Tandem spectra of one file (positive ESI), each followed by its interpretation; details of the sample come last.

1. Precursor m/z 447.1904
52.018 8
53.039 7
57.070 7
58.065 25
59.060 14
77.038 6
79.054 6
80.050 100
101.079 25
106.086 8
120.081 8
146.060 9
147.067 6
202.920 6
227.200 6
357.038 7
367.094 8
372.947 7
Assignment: Small ions: 147.067 C7H7N4+, 120.081 C8H10N+, 106.086 C4H12NO2+, 80.050 C5H6N+, 79.054 C6H7+, 77.038 C6H5+, 59.060 C2H7N2+, 58.065 C3H8N+, 57.070 C4H9+, 53.039 C4H5+, 52.018 C3H2N+.

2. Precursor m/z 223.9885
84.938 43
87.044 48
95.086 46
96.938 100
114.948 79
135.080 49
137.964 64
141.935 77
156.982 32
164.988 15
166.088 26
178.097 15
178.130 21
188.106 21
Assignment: Unassigned.

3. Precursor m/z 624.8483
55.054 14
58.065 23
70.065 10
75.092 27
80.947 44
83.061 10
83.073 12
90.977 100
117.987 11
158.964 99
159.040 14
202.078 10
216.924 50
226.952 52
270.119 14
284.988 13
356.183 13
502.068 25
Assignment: Reads as inorganic or metal-containing ion.

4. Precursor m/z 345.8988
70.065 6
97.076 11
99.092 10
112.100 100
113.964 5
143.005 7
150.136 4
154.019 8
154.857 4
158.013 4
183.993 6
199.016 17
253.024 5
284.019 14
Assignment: Small ions: 99.092 C5H11N2+, 97.076 C5H9N2+, 70.065 C4H8N+.

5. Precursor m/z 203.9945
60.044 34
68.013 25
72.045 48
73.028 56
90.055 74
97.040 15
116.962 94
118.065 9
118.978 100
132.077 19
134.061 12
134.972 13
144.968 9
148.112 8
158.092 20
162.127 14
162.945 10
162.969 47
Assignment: Small ions: 73.028 C3H5O2+, 68.013 C3H2NO+.

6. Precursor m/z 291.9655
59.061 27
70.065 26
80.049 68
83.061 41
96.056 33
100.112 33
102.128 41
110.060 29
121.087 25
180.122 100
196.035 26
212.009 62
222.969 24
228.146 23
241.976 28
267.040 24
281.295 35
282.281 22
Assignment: Neutral losses: SO3 to 212.009. Small ions: 83.061 C4H7N2+, 80.049 C5H6N+, 70.065 C4H8N+, 59.061 C2H7N2+. Often a marker: 70.065 (proline immonium); isomers are possible.

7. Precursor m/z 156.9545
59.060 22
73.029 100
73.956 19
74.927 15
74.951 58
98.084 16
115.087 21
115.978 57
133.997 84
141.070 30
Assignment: Not annotated.

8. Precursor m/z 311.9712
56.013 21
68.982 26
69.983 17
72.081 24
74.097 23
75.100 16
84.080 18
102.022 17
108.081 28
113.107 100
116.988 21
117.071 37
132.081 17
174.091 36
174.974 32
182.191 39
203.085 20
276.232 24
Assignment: Small ions: 108.081 C7H10N+, 84.080 C5H10N+, 74.097 C4H12N+, 72.081 C4H10N+, 56.013 C2H2NO+. Often a marker: 84.080 (lysine or pipecolate immonium); isomers are possible.

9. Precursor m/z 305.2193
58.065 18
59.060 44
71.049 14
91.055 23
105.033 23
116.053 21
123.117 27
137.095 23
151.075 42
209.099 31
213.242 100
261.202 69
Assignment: Small ions: 123.117 C9H15+, 91.055 C7H7+, 59.060 C2H7N2+, 58.065 C3H8N+. Often a marker: 91.055 (benzyl or tropylium); isomers are possible.

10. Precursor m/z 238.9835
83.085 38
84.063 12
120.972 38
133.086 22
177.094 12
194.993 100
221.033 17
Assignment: Neutral losses: CO2 to 194.993.

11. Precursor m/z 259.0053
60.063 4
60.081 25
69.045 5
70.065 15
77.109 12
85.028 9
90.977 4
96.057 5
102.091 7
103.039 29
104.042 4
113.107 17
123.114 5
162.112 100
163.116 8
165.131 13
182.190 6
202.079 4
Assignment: Small ions: 103.039 C4H7O3+.

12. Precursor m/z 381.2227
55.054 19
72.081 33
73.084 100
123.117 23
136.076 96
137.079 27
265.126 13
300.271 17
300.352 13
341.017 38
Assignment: Small ions: 136.076 C8H10NO+, 123.117 C9H15+, 72.081 C4H10N+, 55.054 C4H7+. Often a marker: 136.076 (tyrosine immonium); isomers are possible.

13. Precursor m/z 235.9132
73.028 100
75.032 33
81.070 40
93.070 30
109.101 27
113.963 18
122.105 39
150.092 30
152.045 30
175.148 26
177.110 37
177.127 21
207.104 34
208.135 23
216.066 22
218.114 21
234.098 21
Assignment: Unknown.

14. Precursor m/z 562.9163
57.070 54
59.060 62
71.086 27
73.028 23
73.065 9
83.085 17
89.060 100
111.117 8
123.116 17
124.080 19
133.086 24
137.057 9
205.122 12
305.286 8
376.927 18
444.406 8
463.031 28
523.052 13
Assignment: Small ions: 133.086 C6H13O3+, 123.116 C9H15+, 111.117 C8H15+, 89.060 C4H9O2+, 83.085 C6H11+, 73.065 C4H9O+, 73.028 C3H5O2+, 71.086 C5H11+, 59.060 C2H7N2+, 57.070 C4H9+. Often a marker: 133.086 (polyethylene glycol unit), 89.060 (polyethylene glycol unit); isomers are possible.

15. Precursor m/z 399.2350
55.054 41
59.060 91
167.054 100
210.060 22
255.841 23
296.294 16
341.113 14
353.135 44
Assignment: Small ions: 59.060 C2H7N2+, 55.054 C4H7+.
